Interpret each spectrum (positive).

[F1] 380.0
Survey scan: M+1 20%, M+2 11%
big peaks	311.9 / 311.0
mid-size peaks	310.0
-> Reads as inorganic or metal-containing ion. A better scan would help confirm this. It comes off at 2504 s. CE 35.

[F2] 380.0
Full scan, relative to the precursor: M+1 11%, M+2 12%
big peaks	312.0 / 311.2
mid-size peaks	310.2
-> Reads as inorganic or metal-containing ion. A better scan would help confirm this. It comes off at 2469 s. CE 35.

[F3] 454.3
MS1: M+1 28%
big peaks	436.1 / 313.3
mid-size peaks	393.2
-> Tentative composition C21H45NO7P+. A better scan would help confirm this. It comes off at 2557 s. CE 35.

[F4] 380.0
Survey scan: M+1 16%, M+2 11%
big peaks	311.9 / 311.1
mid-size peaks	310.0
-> Reads as inorganic or metal-containing ion. A better scan would help confirm this. It comes off at 2465 s. CE 35.

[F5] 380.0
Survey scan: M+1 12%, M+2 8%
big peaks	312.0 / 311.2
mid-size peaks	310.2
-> Reads as inorganic or metal-containing ion. A better scan would help confirm this. It comes off at 2456 s. CE 35.

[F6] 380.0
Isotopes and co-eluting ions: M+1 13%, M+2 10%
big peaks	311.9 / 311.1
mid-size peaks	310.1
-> Reads as inorganic or metal-containing ion. A better scan would help confirm this. It comes off at 2522 s. CE 35.

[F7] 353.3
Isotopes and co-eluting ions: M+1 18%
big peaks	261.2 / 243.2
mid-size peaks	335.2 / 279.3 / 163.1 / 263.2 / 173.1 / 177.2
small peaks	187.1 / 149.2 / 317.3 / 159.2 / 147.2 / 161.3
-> Tentative composition C21H37O4+. The call may need more than this one scan. It comes off at 2475 s. CE 35.

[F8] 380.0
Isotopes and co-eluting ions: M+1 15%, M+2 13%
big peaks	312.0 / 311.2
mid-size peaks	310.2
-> Reads as inorganic or metal-containing ion. A better scan would help confirm this. It comes off at 2471 s. CE 35.

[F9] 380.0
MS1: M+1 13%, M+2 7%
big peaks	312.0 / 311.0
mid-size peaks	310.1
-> Reads as inorganic or metal-containing ion. A better scan would help confirm this. It comes off at 2454 s. CE 35.

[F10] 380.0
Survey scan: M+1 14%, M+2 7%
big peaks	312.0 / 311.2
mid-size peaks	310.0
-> Reads as inorganic or metal-containing ion. A better scan would help confirm this. It comes off at 2520 s. CE 35.

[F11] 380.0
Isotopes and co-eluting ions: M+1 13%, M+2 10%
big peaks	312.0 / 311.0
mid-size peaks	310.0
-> Reads as inorganic or metal-containing ion. A better scan would help confirm this. It comes off at 2467 s. CE 35.

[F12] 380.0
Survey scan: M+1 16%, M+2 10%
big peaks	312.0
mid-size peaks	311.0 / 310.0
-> Reads as inorganic or metal-containing ion. A better scan would help confirm this. It comes off at 2473 s. CE 35.

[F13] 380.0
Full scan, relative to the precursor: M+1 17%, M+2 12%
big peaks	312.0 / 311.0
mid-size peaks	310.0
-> Reads as inorganic or metal-containing ion. A better scan would help confirm this. It comes off at 2458 s. CE 35.

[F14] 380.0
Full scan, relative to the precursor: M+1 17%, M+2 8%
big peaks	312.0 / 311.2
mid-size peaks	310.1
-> Reads as inorganic or metal-containing ion. A better scan would help confirm this. It comes off at 2462 s. CE 35.

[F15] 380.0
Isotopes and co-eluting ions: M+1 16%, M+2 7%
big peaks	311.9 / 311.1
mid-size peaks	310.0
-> Reads as inorganic or metal-containing ion. A better scan would help confirm this. It comes off at 2506 s. CE 35.

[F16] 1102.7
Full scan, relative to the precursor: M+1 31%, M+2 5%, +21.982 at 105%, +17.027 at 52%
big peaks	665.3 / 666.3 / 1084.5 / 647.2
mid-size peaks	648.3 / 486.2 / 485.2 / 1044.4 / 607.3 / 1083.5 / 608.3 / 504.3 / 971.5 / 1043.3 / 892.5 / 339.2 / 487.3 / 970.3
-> [M+H]+ of C60H92N8O11; a weak lead is Aureobasidin A, CCC(C)C1NC(=O)C2CCCN2C(=O)C(Cc2ccccc2)N(C)C(=O)C(Cc2ccccc2)NC(=O)C(C(C)C)N(C)C(=O)C(C(C)CC)OC(=O)C(C(C)(C)O)N(C)C(=O)C(CC(C)C)NC(=O)C(C(C)C)N(C)C1=O or something close to it. The selected precursor is its M+1 isotope peak. It comes off at 2537 s. CE 35.

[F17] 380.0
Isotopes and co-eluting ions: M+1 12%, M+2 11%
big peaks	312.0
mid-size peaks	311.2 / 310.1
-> Reads as inorganic or metal-containing ion. A better scan would help confirm this. It comes off at 2507 s. CE 35.

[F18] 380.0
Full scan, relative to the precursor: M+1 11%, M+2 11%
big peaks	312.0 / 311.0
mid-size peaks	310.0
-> Reads as inorganic or metal-containing ion. A better scan would help confirm this. It comes off at 2452 s. CE 35.

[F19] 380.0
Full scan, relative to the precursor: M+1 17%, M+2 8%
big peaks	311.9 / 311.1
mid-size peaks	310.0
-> Reads as inorganic or metal-containing ion. A better scan would help confirm this. It comes off at 2519 s. CE 35.

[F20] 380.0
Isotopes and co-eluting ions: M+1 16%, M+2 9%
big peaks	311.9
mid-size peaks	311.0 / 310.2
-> Reads as inorganic or metal-containing ion. A better scan would help confirm this. It comes off at 2463 s. CE 35.

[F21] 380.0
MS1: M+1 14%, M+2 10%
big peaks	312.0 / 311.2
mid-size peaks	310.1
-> Reads as inorganic or metal-containing ion. A better scan would help confirm this. It comes off at 2514 s. CE 35.

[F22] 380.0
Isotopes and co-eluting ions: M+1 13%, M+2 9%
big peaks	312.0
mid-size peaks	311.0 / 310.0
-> Reads as inorganic or metal-containing ion. A better scan would help confirm this. It comes off at 2460 s. CE 35.

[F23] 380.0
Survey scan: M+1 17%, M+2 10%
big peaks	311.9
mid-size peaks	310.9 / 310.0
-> Reads as inorganic or metal-containing ion. A better scan would help confirm this. It comes off at 2517 s. CE 35.

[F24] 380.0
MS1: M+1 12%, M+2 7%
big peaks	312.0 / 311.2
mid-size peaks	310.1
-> Reads as inorganic or metal-containing ion. A better scan would help confirm this. It comes off at 2524 s. CE 35.

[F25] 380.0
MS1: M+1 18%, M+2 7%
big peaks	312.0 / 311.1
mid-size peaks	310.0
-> Reads as inorganic or metal-containing ion. A better scan would help confirm this. It comes off at 2516 s. CE 35.

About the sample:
Study organism: Spinacia oleracea
MS platform: LTQ-FT (Thermo Fisher Scientific)
Sample metadata: organism: Spinacia oleracea; treatment: UV cut film; cultivar: Kurohaminstarland
Accession: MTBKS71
